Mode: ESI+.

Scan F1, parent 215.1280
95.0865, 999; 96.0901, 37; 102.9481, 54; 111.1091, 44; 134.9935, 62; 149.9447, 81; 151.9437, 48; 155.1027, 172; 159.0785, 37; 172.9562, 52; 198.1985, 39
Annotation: The ion is C11H19O4+. A better scan would help confirm this. Elutes at 257 s.

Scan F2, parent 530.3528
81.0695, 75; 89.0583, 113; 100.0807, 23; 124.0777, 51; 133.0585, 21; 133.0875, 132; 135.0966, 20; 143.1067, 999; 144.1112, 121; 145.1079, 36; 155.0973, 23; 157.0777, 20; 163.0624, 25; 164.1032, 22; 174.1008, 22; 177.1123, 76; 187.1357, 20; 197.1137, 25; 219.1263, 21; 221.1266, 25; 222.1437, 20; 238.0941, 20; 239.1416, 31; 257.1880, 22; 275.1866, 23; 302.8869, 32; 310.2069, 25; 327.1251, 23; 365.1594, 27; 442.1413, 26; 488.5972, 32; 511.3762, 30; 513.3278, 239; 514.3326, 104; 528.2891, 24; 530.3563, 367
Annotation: Tentatively CCCCCC(=O)OCCOCCOCCOCCOCCOCCOCCOCCOCCO (C24H48O11, [M+NH4]+). Class: Fatty Acyls. Confidence 0.69. Elutes at 259 s.
Peak formulas, by exact mass: 81.0695: C6H9+ | 143.1067: C8H15O2+ | 513.3278: C24H49O11+ | 530.3563: precursor
Chance of each structure for C24H48O11 [M+NH4]+: 69% CCCCCC(=O)OCCOCCOCCOCCOCCOCCOCCOCCOCCO | 31% none of these

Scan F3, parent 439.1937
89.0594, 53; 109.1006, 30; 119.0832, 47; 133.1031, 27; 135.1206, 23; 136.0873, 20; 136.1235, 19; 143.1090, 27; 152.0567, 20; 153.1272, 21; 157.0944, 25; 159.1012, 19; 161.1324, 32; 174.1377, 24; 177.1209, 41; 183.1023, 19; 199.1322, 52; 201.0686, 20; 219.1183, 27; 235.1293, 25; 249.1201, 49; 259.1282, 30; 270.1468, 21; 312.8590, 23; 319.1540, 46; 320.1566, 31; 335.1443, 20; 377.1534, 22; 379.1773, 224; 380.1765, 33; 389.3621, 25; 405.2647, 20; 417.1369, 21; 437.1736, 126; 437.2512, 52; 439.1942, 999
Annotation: Best ion formula, uncertain: C20H32NaO9+. A better scan would help confirm this. Elutes at 259 s.

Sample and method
Organism or sample type: Homo sapiens
Acquired on: maXis
Study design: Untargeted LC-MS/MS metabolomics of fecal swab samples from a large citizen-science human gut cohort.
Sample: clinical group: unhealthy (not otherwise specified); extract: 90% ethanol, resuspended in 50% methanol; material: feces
Study: AmericanGut3K dataset
Tags: Fecal
